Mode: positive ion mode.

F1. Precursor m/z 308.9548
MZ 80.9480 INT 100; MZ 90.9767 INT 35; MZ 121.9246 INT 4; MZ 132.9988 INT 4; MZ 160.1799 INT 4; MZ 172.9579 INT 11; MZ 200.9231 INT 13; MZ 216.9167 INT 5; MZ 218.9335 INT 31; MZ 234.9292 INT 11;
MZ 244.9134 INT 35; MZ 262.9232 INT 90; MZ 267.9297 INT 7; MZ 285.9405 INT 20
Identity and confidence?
Reads as inorganic or metal-containing ion. Observed at 36 s.

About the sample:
Source given for the study: environmental samples
Instrument: Q Exactive
Extract: solid phase extraction (PPL), methanol
Material: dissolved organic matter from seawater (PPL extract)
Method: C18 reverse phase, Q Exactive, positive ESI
Title: Lab ETNP 2017 and 2018
Tags: DOM, marine metabolomes
MassIVE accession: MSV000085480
